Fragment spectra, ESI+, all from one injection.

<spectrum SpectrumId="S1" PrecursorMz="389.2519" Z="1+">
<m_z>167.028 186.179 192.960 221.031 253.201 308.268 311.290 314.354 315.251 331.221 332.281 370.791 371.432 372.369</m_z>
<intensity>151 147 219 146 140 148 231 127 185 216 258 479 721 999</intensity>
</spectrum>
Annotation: Composition C18H38NaO7+; not identified further. This ion alone may not settle the call. Much of the strong signal is not assigned to this ion. Eluted at 217 s.

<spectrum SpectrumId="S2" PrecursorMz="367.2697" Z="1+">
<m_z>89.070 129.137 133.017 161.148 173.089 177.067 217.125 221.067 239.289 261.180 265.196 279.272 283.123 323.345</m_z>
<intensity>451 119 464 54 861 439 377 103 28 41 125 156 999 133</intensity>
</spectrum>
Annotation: Composition C18H39O7+; not identified further. A better scan would help confirm this. Much of the strong signal is not assigned to this ion. Eluted at 219 s.

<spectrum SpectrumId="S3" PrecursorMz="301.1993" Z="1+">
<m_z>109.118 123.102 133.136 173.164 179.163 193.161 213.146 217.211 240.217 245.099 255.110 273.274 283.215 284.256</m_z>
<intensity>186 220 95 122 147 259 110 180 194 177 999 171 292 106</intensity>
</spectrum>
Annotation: Composition C14H30NaO5+; not identified further. This ion alone may not settle the call. Much of the strong signal is not assigned to this ion. Eluted at 222 s.

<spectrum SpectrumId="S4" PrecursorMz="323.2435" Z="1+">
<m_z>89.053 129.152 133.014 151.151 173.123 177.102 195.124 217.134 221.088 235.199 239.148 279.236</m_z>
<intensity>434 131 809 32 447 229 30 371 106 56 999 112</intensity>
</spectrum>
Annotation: Composition C16H35O6+; not identified further. A better scan would help confirm this. Much of the strong signal is not assigned to this ion. Eluted at 224 s.

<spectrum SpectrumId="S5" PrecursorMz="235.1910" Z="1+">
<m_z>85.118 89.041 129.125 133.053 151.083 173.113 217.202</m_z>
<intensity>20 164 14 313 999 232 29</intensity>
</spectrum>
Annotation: Tentative composition C12H27O4+. A better scan would help confirm this. Much of the strong signal is not assigned to this ion. Eluted at 232 s.

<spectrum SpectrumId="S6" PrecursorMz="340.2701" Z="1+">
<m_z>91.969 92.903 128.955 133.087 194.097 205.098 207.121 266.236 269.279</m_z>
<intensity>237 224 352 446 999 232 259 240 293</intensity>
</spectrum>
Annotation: Composition C16H38NO6+; not identified further. A better scan would help confirm this. Eluted at 233 s.

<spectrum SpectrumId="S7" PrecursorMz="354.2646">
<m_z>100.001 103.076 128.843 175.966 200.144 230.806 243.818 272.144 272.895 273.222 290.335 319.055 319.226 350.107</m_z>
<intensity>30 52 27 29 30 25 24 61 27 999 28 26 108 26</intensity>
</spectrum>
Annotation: Tentative composition C20H36NO4+. A better scan would help confirm this. Eluted at 237 s.

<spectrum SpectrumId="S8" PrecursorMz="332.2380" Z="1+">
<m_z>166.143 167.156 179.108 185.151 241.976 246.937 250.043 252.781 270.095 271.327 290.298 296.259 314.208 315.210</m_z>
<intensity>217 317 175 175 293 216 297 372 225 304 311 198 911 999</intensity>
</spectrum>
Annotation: Tentative composition C24H30N+. A better scan would help confirm this. Much of the strong signal is not assigned to this ion. Eluted at 239 s.

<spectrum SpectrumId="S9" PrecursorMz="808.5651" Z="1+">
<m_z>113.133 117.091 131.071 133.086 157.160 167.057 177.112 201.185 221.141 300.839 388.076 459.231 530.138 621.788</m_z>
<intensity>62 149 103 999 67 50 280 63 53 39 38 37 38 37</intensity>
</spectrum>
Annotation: Ion C38H82NO16+, likely [M+NH4]+ of C38H78O16; structure open. Eluted at 246 s.
Structure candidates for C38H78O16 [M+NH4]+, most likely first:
CCCCCCCCOCCOCCOCCOCCOCCOCCOCCOCCOCCOCCOCCOCCOCCOCCOCCO 0.43
something else 0.57

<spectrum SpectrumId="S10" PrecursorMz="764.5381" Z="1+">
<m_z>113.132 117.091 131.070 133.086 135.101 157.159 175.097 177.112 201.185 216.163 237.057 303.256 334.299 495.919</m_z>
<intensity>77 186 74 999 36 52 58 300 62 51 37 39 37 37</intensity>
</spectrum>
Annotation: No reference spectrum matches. Formula: undetermined. Small ions: 133.086 C6H13O3+, 131.070 C6H11O3+, 117.091 C6H13O2+, 113.132 C8H17+. Eluted at 248 s.

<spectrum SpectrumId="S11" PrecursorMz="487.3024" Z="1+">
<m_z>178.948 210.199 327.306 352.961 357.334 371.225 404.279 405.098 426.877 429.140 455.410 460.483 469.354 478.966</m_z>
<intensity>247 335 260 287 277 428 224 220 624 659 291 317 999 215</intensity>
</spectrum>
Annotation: Tentative composition C24H43N2O8+. This ion alone may not settle the call. Much of the strong signal is not assigned to this ion. Eluted at 249 s.

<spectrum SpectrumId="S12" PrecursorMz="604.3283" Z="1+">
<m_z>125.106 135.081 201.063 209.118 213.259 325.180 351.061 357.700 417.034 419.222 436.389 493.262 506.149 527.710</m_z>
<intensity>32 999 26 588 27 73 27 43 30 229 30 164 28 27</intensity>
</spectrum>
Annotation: [M+NH4]+ of C36H42O7, probably CC(C)(c1ccc(O)cc1)c1ccc(OCC(O)COc2ccc(C(C)(C)c3ccc(OCC(O)CO)cc3)cc2)cc1. Class: Benzene and substituted derivatives. Eluted at 257 s.
Structure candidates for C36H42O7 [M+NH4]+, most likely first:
CC(C)(c1ccc(O)cc1)c1ccc(OCC(O)COc2ccc(C(C)(C)c3ccc(OCC(O)CO)cc3)cc2)cc1 0.75
CC(C)(c1ccc(OCC(O)CO)cc1)c1ccc(Oc2ccc(C(C)(C)c3ccc(OCC(O)CO)cc3)cc2)cc1 0.04
something else 0.21

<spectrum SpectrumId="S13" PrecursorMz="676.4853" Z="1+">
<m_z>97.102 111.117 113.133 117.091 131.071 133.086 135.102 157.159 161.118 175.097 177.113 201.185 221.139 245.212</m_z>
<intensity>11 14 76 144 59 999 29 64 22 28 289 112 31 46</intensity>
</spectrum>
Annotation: [M+NH4]+ of C32H66O13; best candidate, uncertain: CCCCCCCCOCCOCCOCCOCCOCCOCCOCCOCCOCCOCCOCCOCCO. Class: Organooxygen compounds. Eluted at 261 s.
Structure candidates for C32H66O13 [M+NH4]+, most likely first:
CCCCCCCCOCCOCCOCCOCCOCCOCCOCCOCCOCCOCCOCCOCCO 0.63
something else 0.37

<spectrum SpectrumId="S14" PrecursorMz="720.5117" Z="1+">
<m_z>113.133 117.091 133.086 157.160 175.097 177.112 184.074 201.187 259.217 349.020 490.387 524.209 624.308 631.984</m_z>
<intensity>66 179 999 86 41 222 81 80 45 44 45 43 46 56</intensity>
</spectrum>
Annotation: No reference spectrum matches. Formula: undetermined. Small ions: 133.086 C6H13O3+, 117.091 C6H13O2+. Eluted at 262 s.

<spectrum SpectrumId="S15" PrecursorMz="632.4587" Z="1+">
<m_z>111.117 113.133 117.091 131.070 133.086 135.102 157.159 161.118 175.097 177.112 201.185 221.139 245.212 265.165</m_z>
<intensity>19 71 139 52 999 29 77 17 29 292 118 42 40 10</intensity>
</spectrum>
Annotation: [M+NH4]+ of C30H62O12; best candidate, uncertain: CCCCCCCCOCCOCCOCCOCCOCCOCCOCCOCCOCCOCCOCCO. Class: Organooxygen compounds. Eluted at 263 s.
Structure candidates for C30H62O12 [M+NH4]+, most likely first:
CCCCCCCCOCCOCCOCCOCCOCCOCCOCCOCCOCCOCCOCCO 0.66
something else 0.34

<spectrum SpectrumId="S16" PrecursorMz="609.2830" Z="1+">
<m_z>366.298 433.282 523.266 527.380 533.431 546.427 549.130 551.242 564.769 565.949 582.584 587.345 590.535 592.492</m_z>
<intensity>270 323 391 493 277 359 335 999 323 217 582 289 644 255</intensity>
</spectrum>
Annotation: Composition C36H42NaO7+; not identified further. This ion alone may not settle the call. Eluted at 264 s.

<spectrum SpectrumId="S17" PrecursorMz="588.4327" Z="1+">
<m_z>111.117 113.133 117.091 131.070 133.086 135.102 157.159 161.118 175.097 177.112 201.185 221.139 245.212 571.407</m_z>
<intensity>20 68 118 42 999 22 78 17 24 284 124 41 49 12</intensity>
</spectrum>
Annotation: [M+NH4]+ of C28H58O11; best candidate, uncertain: CCCCCCCCOCCOCCOCCOCCOCCOCCOCCOCCOCCOCCO. Class: Organooxygen compounds. Eluted at 266 s.
Structure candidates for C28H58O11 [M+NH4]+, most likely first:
CCCCCCCCOCCOCCOCCOCCOCCOCCOCCOCCOCCOCCO 0.60
CCCCC(CC)COCCOCCOCCOCCOCCOCCOCCOCCOCCOCCO 0.05
something else 0.35

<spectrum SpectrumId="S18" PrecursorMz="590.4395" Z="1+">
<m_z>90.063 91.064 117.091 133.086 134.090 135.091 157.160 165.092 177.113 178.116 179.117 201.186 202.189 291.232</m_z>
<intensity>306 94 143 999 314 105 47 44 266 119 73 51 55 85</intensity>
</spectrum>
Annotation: Ion C28H62NO11+, likely [M+NH4]+ of C28H58O11; structure open. Class: Organooxygen compounds. The selected precursor is its M+2 isotope peak. Eluted at 266 s.

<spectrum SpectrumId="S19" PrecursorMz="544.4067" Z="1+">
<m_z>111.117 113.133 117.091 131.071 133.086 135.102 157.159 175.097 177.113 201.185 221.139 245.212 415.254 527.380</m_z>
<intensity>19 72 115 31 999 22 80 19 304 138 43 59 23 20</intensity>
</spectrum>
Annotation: [M+NH4]+ of C26H54O10; best candidate, uncertain: CCCCCCCCOCCOCCOCCOCCOCCOCCOCCOCCOCCO. Class: Organooxygen compounds. Eluted at 268 s.
Structure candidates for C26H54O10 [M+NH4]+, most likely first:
CCCCCCCCOCCOCCOCCOCCOCCOCCOCCOCCOCCO 0.55
CCCCC(CC)COCCOCCOCCOCCOCCOCCOCCOCCOCCO 0.06
something else 0.39

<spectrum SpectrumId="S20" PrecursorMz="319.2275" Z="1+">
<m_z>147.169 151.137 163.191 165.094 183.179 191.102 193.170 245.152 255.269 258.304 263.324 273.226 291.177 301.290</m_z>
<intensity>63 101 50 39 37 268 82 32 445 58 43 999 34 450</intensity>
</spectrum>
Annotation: Tentative composition C20H31O3+. Much of the strong signal is not assigned to this ion. Eluted at 272 s.

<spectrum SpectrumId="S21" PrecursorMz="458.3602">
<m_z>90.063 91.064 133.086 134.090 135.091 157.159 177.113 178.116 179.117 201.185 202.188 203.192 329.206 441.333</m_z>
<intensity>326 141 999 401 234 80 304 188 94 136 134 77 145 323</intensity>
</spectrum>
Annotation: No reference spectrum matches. Formula: undetermined. Mass differences fit NH3 to 441.333. Small ions: 157.159 C10H21O+, 133.086 C6H13O3+. Eluted at 278 s.

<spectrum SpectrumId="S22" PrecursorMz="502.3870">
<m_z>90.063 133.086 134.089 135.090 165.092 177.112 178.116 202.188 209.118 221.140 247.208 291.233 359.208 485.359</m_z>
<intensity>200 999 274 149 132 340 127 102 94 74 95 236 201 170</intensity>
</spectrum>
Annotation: Ion C24H54NO9+, likely [M+NH4]+ of C24H50O9; structure open. Class: Organooxygen compounds. The selected precursor is its M+2 isotope peak. Eluted at 281 s.

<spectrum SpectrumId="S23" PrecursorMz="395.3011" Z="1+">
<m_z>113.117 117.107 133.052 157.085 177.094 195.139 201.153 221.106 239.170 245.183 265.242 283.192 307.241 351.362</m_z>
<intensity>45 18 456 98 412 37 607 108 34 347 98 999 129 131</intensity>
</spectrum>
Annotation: Tentative composition C20H43O7+. A better scan would help confirm this. Much of the strong signal is not assigned to this ion. Eluted at 286 s.

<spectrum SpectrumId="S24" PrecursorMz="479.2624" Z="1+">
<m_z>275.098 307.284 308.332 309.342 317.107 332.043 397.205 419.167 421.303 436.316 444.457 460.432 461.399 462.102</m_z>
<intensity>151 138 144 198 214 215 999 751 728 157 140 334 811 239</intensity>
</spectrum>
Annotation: Composition C24H40NaO8+; not identified further. This ion alone may not settle the call. Much of the strong signal is not assigned to this ion. Eluted at 287 s.

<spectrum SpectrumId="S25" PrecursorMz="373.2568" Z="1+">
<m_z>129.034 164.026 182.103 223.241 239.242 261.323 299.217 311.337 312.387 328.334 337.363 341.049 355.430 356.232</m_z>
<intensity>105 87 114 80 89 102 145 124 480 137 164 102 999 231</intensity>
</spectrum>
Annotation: Composition C18H38NaO6+; not identified further. This ion alone may not settle the call. Much of the strong signal is not assigned to this ion. Eluted at 288 s.

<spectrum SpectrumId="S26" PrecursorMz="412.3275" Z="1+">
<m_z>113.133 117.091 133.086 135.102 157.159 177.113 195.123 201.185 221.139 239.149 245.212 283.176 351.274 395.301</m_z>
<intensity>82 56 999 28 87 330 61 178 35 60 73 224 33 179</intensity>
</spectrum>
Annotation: [M+NH4]+ of C20H42O7; best candidate, uncertain: CCCCCCCCOCCOCCOCCOCCOCCOCCO. Class: Organooxygen compounds. Eluted at 290 s.
Structure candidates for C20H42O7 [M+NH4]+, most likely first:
CCCCCCCCOCCOCCOCCOCCOCCOCCO 0.54
something else 0.46

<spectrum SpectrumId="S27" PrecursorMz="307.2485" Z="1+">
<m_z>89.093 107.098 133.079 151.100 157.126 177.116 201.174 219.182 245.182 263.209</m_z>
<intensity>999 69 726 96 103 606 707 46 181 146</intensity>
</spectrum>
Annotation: Tentative composition C16H35O5+. Much of the strong signal is not assigned to this ion. Eluted at 291 s.

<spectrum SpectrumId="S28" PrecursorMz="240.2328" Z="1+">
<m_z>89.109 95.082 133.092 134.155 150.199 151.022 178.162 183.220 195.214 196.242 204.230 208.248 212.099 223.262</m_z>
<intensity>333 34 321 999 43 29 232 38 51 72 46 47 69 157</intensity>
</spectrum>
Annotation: Tentative composition C15H30NO+. A better scan would help confirm this. Much of the strong signal is not assigned to this ion. Eluted at 293 s.

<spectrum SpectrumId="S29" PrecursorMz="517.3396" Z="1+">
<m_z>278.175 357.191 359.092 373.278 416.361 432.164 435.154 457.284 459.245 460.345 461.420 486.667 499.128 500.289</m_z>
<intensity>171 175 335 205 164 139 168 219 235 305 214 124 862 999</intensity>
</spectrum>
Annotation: Tentative composition C28H45N4O5+. A better scan would help confirm this. Much of the strong signal is not assigned to this ion. Eluted at 293 s.

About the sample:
Source: Homo sapiens
Mass spectrometer: LTQ Orbitrap Velos
Preparation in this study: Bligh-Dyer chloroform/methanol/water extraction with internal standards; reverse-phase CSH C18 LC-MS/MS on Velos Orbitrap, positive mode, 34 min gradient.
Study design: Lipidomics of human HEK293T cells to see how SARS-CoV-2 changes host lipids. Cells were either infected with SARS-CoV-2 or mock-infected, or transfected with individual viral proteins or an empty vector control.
Treatment: viral protein NSP4 plasmid
Material: cells
Strain: HEK293T
Time: 48 h
Study: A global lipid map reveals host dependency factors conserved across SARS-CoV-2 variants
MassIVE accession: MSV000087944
